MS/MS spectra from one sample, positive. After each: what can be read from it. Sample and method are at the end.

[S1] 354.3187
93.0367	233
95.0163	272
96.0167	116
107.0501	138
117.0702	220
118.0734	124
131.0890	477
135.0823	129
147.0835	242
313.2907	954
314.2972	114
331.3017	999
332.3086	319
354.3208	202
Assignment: Low-mass fragments fit 117.0702 C9H9+, 107.0501 C7H7O+. No formula scored well. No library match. tR 426 s.

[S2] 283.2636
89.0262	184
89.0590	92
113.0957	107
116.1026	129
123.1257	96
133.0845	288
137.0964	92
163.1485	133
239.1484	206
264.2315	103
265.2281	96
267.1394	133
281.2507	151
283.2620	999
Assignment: The ion is C18H35O2+. This scan alone may not settle the call. Some main peaks are unassigned, so the spectrum may be mixed. tR 452 s.

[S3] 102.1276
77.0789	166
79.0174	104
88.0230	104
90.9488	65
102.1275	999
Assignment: The ion is C6H16N+. tR 680 s.

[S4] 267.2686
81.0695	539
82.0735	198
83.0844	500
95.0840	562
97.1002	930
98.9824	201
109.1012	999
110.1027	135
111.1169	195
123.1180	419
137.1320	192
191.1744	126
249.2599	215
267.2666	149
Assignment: Ion formula probably C18H35O+. Another ion of the same compound would help confirm this. tR 476 s.
Assigned peaks: 267.2666 C18H35O+ (precursor); 137.1320 C10H17+; 111.1169 C8H15+; 109.1012 C8H13+; 97.1002 C7H13+; 83.0844 C6H11+; 81.0695 C6H9+

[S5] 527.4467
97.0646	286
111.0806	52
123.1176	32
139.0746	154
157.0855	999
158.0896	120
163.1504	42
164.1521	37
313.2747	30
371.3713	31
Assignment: Ion formula probably C35H59O3+. tR 510 s.
Assigned peaks: 157.0855 C8H13O3+; 139.0746 C8H11O2+; 111.0806 C7H11O+; 97.0646 C6H9O+

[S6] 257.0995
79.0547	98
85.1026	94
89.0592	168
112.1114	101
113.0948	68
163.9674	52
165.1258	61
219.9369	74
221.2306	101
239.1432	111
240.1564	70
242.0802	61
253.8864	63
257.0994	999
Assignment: Low-mass fragments fit 89.0592 C4H9O2+, 79.0547 C6H7+. Possible markers: 89.0592 (polyethylene glycol unit). No formula scored well. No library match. tR 703 s.

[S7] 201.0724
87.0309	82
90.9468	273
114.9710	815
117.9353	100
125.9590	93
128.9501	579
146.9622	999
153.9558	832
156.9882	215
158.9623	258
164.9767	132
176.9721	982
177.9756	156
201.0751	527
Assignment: Likely inorganic or metal-containing ion. tR 673 s.

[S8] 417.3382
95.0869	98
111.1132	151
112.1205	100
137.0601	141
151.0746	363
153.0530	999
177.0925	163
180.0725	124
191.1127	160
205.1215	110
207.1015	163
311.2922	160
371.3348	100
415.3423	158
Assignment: Ion formula probably C27H45O3+. This scan alone may not settle the call. Some main peaks are unassigned, so the spectrum may be mixed. tR 467 s.

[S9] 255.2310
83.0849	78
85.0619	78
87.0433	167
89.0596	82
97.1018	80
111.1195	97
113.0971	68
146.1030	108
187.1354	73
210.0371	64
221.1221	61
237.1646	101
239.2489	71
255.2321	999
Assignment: Ion formula probably C16H31O2+. This scan alone may not settle the call. tR 410 s.

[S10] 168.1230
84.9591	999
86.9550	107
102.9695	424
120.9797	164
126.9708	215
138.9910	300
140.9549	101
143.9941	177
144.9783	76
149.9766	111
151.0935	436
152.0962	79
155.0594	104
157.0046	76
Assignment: Likely formula C6H14O4 ([M+NH4]+, ion C6H18NO4+). Some main peaks are unassigned, so the spectrum may be mixed. tR 657 s.

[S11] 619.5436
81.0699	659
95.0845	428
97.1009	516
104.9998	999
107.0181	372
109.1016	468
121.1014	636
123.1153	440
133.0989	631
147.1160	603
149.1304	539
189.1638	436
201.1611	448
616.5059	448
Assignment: Low-mass fragments fit 147.1160 C11H15+, 121.1014 C9H13+, 109.1016 C8H13+, 97.1009 C7H13+, 81.0699 C6H9+. No formula scored well. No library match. tR 542 s.

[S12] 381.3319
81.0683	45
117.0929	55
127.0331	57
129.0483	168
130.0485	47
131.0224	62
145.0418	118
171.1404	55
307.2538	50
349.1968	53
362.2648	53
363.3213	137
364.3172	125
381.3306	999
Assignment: Precursor loses H2O to 363.3213. No formula scored well. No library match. tR 701 s.

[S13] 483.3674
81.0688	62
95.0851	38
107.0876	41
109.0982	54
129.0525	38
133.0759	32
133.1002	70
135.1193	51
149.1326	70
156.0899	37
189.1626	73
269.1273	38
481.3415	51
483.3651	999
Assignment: Low-mass fragments fit 149.1326 C11H17+, 133.0759 C8H9N2+, 95.0851 C7H11+. No formula scored well. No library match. tR 399 s.

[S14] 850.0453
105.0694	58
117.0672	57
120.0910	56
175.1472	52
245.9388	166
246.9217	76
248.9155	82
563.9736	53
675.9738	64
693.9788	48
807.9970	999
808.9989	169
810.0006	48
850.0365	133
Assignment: Precursor loses C3H6 to 807.9970. Low-mass fragments fit 105.0694 C8H9+. No formula scored well. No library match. tR 426 s.

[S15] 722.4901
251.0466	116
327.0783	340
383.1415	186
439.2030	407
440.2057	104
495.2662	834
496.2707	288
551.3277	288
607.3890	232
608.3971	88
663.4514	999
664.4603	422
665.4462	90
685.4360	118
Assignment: Ion formula probably C44H69NO5P+. tR 495 s.
Assigned peaks: 664.4603 C42H65O4P+•; 663.4514 C42H64O4P+ (loss of C2H5NO); 607.3890 C38H56O4P+; 551.3277 C34H48O4P+; 495.2662 C30H40O4P+; 439.2030 C26H32O4P+; 251.0466 C12H12O4P+

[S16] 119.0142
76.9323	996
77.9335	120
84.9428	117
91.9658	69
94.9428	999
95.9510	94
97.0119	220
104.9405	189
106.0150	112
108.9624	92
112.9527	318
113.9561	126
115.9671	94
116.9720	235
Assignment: Likely inorganic or metal-containing ion. tR 612 s.

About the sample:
Mass spectrometer: maXis
Study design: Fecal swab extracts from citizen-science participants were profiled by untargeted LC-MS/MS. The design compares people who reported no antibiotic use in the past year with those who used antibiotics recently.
Method: RP C18 LC-MS/MS positive, maXis qTOF
Run type: blank
Project: AMG 500 antibiotics 09222016
Tags: Fecal, American Gut, antibiotic
MassIVE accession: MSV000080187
